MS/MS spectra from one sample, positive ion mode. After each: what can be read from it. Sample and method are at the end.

{"spectrum_id": 1, "precursor": 757.4965, "mzs": [757.4968, 197.0806, 195.0028, 109.1013, 95.0852], "intensities": [50, 27, 100, 5, 8], "ion": ["C39H75NaO10P+ precursor", "C10H13O4+", "C3H9NaO6P+", "C8H13+", "C7H11+"]}
Call: Ion C39H75NaO10P+, likely [M+Na]+ of C39H75O10P; structure open. Class: Glycerophospholipids. A better scan would help confirm this. Elutes at 21.2 min.

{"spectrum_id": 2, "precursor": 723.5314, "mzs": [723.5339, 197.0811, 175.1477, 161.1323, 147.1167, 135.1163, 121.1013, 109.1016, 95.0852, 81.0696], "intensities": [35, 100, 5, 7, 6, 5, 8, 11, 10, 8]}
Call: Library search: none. Candidate ion formulas, none certain: C42H76O7P+ (93% of fragment height). If right, neutral C42H75O7P, [M+H]+. Under C42H76O7P+: main product ions: 197.0811 C10H13O4+, 175.1477 C13H19+, 161.1323 C12H17+, 147.1167 C11H15+, 135.1163 C10H15+, 121.1013 C9H13+, 109.1016 C8H13+, 95.0852 C7H11+, 81.0696 C6H9+. Elutes at 20.8 min.

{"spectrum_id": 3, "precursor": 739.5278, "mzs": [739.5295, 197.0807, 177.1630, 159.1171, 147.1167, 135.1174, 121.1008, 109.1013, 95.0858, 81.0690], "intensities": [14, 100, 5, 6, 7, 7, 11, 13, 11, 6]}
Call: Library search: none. No formula scored well. By mass alone: 159.1171 C12H15+, 147.1167 C11H15+, 121.1008 C9H13+, 109.1013 C8H13+, 95.0858 C7H11+. Elutes at 21.2 min.

{"spectrum_id": 4, "precursor": 741.5418, "mzs": [741.5429, 739.5286, 237.1124, 197.0808, 149.1323, 135.1168, 121.1012, 109.1013, 95.0855, 81.0700], "intensities": [15, 10, 6, 100, 5, 8, 7, 8, 9, 6], "ion": ["C42H78O8P+ precursor", "", "C13H17O4+", "C10H13O4+", "C11H17+", "C10H15+", "C9H13+", "C8H13+", "C7H11+", "C6H9+"]}
Call: Best ion formula, uncertain: C42H78O8P+. This ion alone may not settle the call. Elutes at 20.9 min.

{"spectrum_id": 5, "precursor": 741.5413, "mzs": [741.5432, 739.5268, 197.0811, 173.1334, 149.1344, 135.1169, 121.1016, 109.1012, 95.0856, 81.0700], "intensities": [14, 14, 100, 5, 6, 10, 7, 11, 11, 10], "ion": ["C42H78O8P+ precursor", "", "C10H13O4+", "C13H17+", "", "C10H15+", "C9H13+", "C8H13+", "C7H11+", "C6H9+"]}
Call: Best ion formula, uncertain: C42H78O8P+. This ion alone may not settle the call. Elutes at 21.2 min.

{"spectrum_id": 6, "precursor": 741.5423, "mzs": [741.5392, 739.5250, 237.1116, 197.0806, 149.0958, 135.1167, 121.1012, 109.1012, 95.0853, 81.0696], "intensities": [14, 14, 11, 100, 17, 8, 9, 11, 8, 8], "ion": ["C42H78O8P+ precursor", "", "C13H17O4+", "C10H13O4+", "C10H13O+", "C10H15+", "C9H13+", "C8H13+", "C7H11+", "C6H9+"]}
Call: Best ion formula, uncertain: C42H78O8P+. This ion alone may not settle the call. Elutes at 21.1 min.

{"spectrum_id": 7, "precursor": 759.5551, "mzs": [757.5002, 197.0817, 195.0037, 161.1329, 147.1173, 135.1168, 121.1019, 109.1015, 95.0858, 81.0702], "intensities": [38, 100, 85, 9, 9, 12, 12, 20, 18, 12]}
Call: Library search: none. No formula scored well. By mass alone: 135.1168 C10H15+, 109.1015 C8H13+, 95.0858 C7H11+, 81.0702 C6H9+. Elutes at 20.8 min.

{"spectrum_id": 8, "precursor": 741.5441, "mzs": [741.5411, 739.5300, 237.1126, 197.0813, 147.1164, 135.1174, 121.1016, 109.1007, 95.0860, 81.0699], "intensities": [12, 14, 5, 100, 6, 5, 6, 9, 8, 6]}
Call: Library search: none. No formula scored well. By mass alone: 147.1164 C11H15+, 109.1007 C8H13+, 81.0699 C6H9+. Elutes at 20.9 min.

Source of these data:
Organism: Pseudoalteromonas
Mass spectrometer: impact II
Sample metadata: strain: Cnat2-18; medium: broth; extract: Lyophilized
Dataset: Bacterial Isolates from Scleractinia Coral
